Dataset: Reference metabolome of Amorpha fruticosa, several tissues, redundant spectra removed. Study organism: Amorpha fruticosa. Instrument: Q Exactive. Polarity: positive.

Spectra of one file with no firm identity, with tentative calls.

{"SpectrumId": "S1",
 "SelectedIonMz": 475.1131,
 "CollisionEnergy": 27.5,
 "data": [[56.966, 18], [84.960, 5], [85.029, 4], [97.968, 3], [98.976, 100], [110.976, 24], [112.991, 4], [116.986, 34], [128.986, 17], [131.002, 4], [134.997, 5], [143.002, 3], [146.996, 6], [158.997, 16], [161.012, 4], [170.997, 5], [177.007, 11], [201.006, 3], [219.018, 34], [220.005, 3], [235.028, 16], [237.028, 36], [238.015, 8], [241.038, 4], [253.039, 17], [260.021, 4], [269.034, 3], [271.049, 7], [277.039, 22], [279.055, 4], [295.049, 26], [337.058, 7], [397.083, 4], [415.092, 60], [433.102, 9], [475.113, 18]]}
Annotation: Likely calcium adduct ion: CaC18H27O12+. (p = 0.82)

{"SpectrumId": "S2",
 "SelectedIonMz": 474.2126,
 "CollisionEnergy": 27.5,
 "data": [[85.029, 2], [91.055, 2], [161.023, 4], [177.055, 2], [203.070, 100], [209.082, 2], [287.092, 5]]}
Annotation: Ion formula probably C25H32NO8+. (p = 0.79).
Peaks: 161.023 C9H5O3+ | 203.070 C12H11O3+ | 287.092 C16H15O5+

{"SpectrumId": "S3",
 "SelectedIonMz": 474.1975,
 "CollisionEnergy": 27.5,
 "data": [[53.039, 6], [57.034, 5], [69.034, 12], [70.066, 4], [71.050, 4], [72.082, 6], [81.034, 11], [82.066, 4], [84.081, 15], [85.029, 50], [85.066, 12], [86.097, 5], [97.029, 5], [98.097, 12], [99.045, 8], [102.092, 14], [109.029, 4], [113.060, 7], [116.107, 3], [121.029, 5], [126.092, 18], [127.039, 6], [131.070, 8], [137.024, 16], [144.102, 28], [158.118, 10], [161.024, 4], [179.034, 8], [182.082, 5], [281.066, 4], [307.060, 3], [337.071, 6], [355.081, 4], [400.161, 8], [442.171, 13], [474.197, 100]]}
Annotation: Ion formula probably C21H32NO11+. (p = 0.64).
Peaks: 53.039 C4H5+ | 57.034 C3H5O+ | 69.034 C4H5O+ | 70.066 C4H8N+ | 71.050 C4H7O+ | 72.082 C4H10N+ | 81.034 C5H5O+ | 82.066 C5H8N+ | 84.081 C5H10N+ | 85.029 C4H5O2+ | 85.066 C5H9O+ | 86.097 C5H12N+ | 97.029 C5H5O2+ | 98.097 C6H12N+ | 99.045 C5H7O2+ | 102.092 C5H12NO+ | 109.029 C6H5O2+ | 113.060 C6H9O2+ | 116.107 C6H14NO+ | 121.029 C7H5O2+ | 126.092 C7H12NO+ | 127.039 C6H7O3+ | 131.070 C6H11O3+ | 137.024 C7H5O3+ | 144.102 C7H14NO2+ | 158.118 C8H16NO2+ | 161.024 C9H5O3+ | 179.034 C9H7O4+ | 182.082 C9H12NO3+ | 281.066 C13H13O7+ | 400.161 C18H26NO9+ (loss of C3H6O2) | 442.171 C20H28NO10+ (loss of CH4O) | 474.197 C21H32NO11+ (precursor)

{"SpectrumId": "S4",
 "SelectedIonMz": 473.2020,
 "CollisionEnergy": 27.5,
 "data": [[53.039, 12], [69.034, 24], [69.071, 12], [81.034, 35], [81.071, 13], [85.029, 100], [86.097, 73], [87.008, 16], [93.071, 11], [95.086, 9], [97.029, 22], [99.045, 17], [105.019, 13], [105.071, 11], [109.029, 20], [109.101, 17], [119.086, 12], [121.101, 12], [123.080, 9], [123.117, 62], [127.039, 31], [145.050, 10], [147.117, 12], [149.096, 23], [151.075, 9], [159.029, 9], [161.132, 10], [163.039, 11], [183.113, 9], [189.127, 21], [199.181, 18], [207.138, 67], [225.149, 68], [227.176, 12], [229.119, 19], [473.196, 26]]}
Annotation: Losses from the precursor: C12H20O10 to 149.096. Small ions: 161.132 C12H17+, 159.029 C6H7O5+, 149.096 C10H13O+, 147.117 C11H15+, 145.050 C6H9O4+, 127.039 C6H7O3+, 123.117 C9H15+, 123.080 C8H11O+, 121.101 C9H13+, 119.086 C9H11+, 109.101 C8H13+, 109.029 C6H5O2+, 105.019 C3H5O4+, 99.045 C5H7O2+, 97.029 C5H5O2+. Formula: undetermined. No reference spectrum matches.

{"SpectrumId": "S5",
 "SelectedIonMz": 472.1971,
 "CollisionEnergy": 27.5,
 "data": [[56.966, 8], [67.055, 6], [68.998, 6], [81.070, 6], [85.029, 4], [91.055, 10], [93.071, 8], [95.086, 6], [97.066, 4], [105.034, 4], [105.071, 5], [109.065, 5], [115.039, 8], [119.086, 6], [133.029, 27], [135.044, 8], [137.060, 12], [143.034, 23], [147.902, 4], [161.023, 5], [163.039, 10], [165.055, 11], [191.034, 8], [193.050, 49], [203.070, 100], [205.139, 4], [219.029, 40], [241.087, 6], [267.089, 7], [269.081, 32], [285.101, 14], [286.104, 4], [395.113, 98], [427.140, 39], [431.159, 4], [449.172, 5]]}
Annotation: Ion formula probably C25H30NO8+. (p = 0.59).
Peaks: 67.055 C5H7+ | 68.998 C3HO2+ | 81.070 C6H9+ | 85.029 C4H5O2+ | 91.055 C7H7+ | 93.071 C7H9+ | 95.086 C7H11+ | 105.071 C8H9+ | 109.065 C7H9O+ | 115.039 C5H7O3+ | 119.086 C9H11+ | 133.029 C8H5O2+ | 135.044 C8H7O2+ | 137.060 C8H9O2+ | 143.034 C6H7O4+ | 161.023 C9H5O3+ | 163.039 C9H7O3+ | 165.055 C9H9O3+ | 191.034 C10H7O4+ | 193.050 C10H9O4+ | 203.070 C12H11O3+ | 219.029 C11H7O5+ | 269.081 C16H13O4+ | 395.113 C22H19O7+ (loss of C3H11NO) | 427.140 C23H23O8+ (loss of C2H7N)

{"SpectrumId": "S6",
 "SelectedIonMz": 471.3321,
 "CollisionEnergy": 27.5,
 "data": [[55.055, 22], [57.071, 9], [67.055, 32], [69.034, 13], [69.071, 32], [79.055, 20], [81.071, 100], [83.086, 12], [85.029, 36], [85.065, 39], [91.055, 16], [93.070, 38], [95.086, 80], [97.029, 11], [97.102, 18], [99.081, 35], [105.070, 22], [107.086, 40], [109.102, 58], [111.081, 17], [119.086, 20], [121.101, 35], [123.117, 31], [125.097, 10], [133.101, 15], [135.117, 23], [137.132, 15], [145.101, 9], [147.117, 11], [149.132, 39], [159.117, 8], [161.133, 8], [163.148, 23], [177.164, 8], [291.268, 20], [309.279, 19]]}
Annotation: Losses from the precursor: C6H10O5 to 309.279, C6H12O6 to 291.268. Small ions: 163.148 C12H19+, 161.133 C12H17+, 159.117 C12H15+, 149.132 C11H17+, 147.117 C11H15+, 145.101 C11H13+, 137.132 C10H17+, 135.117 C10H15+, 133.101 C10H13+, 125.097 C8H13O+, 123.117 C9H15+, 121.101 C9H13+, 119.086 C9H11+, 111.081 C7H11O+, 109.102 C8H13+, 107.086 C8H11+, 105.070 C8H9+, 99.081 C6H11O+, 97.029 C5H5O2+, 95.086 C7H11+, 93.070 C7H9+. Formula: undetermined. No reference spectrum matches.

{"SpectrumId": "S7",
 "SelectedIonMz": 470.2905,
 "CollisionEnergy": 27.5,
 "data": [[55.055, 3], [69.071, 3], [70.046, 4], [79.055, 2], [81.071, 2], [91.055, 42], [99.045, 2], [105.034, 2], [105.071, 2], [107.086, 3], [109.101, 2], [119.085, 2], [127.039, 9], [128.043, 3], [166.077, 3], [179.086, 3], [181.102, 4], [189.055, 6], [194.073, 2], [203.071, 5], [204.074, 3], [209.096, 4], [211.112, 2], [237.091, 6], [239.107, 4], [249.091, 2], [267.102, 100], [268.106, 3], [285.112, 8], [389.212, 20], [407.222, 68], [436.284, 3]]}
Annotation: Ion formula probably C28H40NO5+. (p = 0.68).
Peaks: 91.055 C7H7+ | 127.039 C6H7O3+ | 181.102 C14H13+ | 189.055 C11H9O3+ | 203.071 C12H11O3+ | 237.091 C16H13O2+ | 267.102 C17H15O3+ | 285.112 C17H17O4+ | 389.212 C26H29O3+ (loss of C2H11NO2) | 407.222 C26H31O4+ (loss of C2H9NO)

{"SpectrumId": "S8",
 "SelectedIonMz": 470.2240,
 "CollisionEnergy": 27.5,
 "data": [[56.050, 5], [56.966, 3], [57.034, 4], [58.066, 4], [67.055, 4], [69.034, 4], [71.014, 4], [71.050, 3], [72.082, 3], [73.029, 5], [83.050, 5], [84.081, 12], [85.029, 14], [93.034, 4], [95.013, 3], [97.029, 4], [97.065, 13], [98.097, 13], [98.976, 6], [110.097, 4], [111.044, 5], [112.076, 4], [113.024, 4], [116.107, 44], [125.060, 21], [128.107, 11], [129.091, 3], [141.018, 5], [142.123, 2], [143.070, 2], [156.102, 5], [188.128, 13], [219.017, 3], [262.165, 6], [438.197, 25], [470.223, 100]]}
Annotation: Losses from the precursor: CH4O to 438.197. Ranked ion formulas (unconfirmed): C19H36NO12+ 0.60. Under C19H36NO12+: main product ions: 438.197 C18H32NO11+, 262.165 C12H24NO5+, 188.128 C9H18NO3+, 156.102 C8H14NO2+, 143.070 C7H11O3+, 141.018 C6H5O4+, 129.091 C7H13O2+, 125.060 C7H9O2+, 113.024 C5H5O3+, 111.044 C6H7O2+, 97.065 C6H9O+, 97.029 C5H5O2+, 95.013 C5H3O2+, 93.034 C6H5O+, 85.029 C4H5O2+, 83.050 C5H7O+, 73.029 C3H5O2+, 71.050 C4H7O+, 71.014 C3H3O2+, 69.034 C4H5O+, 67.055 C5H7+, 57.034 C3H5O+. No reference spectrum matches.

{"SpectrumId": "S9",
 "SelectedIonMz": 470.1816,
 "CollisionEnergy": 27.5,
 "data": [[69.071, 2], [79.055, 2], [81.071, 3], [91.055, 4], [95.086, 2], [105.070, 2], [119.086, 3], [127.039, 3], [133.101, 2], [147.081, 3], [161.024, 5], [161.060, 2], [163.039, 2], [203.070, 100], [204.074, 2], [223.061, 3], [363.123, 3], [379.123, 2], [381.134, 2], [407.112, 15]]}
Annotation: Ranked ion formulas (unconfirmed): C25H28NO8+ 0.69. If right, neutral C25H27NO8, [M+H]+. Under C25H28NO8+: peaks explained: 407.112 C23H19O7+, 203.070 C12H11O3+, 161.024 C9H5O3+. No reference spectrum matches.

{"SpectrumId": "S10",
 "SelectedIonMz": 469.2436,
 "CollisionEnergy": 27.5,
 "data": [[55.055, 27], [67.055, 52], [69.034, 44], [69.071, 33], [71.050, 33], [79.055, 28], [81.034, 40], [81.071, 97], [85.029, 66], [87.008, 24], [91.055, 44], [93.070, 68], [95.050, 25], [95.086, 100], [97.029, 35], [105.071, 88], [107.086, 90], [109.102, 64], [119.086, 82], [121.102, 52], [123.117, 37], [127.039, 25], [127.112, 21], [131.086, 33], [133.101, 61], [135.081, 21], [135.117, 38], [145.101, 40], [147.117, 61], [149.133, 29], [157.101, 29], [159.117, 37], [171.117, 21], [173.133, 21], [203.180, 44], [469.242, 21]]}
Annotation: C24H37O9+; most likely C24H36O9 as [M+H]+. No structure assigned. (p = 0.81).
Peaks: 55.055 C4H7+ | 67.055 C5H7+ | 69.034 C4H5O+ | 69.071 C5H9+ | 71.050 C4H7O+ | 79.055 C6H7+ | 81.034 C5H5O+ | 81.071 C6H9+ | 85.029 C4H5O2+ | 87.008 C3H3O3+ | 91.055 C7H7+ | 93.070 C7H9+ | 95.050 C6H7O+ | 95.086 C7H11+ | 97.029 C5H5O2+ | 105.071 C8H9+ | 107.086 C8H11+ | 109.102 C8H13+ | 119.086 C9H11+ | 121.102 C9H13+ | 123.117 C9H15+ | 127.039 C6H7O3+ | 127.112 C8H15O+ | 131.086 C10H11+ | 133.101 C10H13+ | 135.081 C9H11O+ | 135.117 C10H15+ | 145.101 C11H13+ | 147.117 C11H15+ | 149.133 C11H17+ | 157.101 C12H13+ | 159.117 C12H15+ | 171.117 C13H15+ | 173.133 C13H17+ | 203.180 C15H23+ | 469.242 C24H37O9+ (precursor)

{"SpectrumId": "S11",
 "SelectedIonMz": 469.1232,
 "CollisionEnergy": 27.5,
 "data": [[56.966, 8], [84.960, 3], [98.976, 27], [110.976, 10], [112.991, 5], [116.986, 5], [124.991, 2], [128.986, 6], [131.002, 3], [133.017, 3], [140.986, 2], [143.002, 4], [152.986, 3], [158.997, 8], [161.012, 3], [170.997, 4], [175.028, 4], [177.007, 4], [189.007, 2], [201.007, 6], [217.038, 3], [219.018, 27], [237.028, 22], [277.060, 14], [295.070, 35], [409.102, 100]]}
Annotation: Likely calcium adduct ion: CaC13H32NO12Cl+. (p = 0.50)

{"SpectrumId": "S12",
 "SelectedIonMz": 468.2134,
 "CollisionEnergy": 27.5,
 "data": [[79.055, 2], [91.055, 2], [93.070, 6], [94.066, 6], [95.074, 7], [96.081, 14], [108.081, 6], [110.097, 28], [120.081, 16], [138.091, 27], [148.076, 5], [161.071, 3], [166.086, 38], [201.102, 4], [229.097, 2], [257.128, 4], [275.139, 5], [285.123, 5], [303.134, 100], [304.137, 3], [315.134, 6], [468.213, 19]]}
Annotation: C25H30N3O6+; most likely C25H29N3O6 as [M+H]+. No structure assigned. (p = 0.72).
Peaks: 93.070 C7H9+ | 94.066 C6H8N+ | 96.081 C6H10N+ | 108.081 C7H10N+ | 110.097 C7H12N+ | 120.081 C8H10N+ | 138.091 C8H12NO+ | 148.076 C9H10NO+ | 166.086 C9H12NO2+ | 275.139 C15H19N2O3+ | 285.123 C16H17N2O3+ | 303.134 C16H19N2O4+ | 315.134 C17H19N2O4+ | 468.213 C25H30N3O6+ (precursor)

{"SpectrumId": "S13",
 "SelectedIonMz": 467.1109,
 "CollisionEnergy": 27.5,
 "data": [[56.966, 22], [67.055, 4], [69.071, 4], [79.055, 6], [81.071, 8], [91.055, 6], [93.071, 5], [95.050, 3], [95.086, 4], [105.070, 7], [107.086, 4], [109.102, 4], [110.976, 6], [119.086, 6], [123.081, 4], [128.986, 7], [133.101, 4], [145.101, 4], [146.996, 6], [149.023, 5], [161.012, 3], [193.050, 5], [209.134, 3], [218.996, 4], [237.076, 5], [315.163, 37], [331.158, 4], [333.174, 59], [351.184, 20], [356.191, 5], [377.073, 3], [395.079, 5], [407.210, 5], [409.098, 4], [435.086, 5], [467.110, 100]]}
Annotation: Small ions: 149.023 C8H5O3+, 145.101 C11H13+, 133.101 C10H13+, 123.081 C8H11O+, 109.102 C8H13+, 107.086 C8H11+, 105.070 C8H9+, 95.086 C7H11+, 91.055 C7H7+. Formula: undetermined. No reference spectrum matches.

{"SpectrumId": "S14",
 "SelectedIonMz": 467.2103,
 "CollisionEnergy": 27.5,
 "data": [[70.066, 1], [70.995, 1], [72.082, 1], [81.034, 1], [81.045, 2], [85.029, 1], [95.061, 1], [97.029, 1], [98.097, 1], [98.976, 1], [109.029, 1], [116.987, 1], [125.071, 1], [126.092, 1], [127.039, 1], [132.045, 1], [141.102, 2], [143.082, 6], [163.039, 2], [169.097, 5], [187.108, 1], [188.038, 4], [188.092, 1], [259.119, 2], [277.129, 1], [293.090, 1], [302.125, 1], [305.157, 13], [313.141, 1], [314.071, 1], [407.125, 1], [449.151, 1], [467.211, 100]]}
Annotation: Losses from the precursor: C6H10O5 to 305.157. Small ions: 169.097 C8H13N2O2+, 143.082 C6H11N2O2+, 141.102 C7H13N2O+, 126.092 C7H12NO+, 125.071 C6H9N2O+, 109.029 C6H5O2+, 98.097 C6H12N+, 95.061 C5H7N2+, 85.029 C4H5O2+. Formula: undetermined. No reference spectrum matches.

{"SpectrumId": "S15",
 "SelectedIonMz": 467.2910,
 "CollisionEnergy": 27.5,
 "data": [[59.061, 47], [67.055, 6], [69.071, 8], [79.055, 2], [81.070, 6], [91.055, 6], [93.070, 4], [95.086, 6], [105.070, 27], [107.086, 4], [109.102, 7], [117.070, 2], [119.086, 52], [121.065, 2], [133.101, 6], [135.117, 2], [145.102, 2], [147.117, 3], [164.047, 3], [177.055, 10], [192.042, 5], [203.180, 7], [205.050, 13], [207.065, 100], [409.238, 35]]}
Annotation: Small ions: 133.101 C10H13+, 119.086 C9H11+, 109.102 C8H13+, 105.070 C8H9+, 95.086 C7H11+. Formula: undetermined. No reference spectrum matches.

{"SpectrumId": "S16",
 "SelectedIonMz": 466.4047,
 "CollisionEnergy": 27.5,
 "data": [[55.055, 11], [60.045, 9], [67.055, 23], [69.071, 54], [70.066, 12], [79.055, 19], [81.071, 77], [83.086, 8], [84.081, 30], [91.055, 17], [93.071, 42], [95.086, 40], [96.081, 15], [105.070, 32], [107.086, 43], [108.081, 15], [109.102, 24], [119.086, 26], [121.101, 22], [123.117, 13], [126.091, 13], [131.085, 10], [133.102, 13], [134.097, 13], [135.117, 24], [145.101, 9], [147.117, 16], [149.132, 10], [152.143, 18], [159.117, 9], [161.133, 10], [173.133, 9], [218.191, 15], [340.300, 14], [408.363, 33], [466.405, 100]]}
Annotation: Small ions: 173.133 C13H17+, 161.133 C12H17+, 159.117 C12H15+, 152.143 C10H18N+, 147.117 C11H15+, 145.101 C11H13+, 135.117 C10H15+, 134.097 C9H12N+, 133.102 C10H13+, 131.085 C10H11+, 126.091 C7H12NO+, 123.117 C9H15+, 121.101 C9H13+, 119.086 C9H11+, 109.102 C8H13+, 108.081 C7H10N+, 107.086 C8H11+, 105.070 C8H9+, 96.081 C6H10N+. Formula: undetermined. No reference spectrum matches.
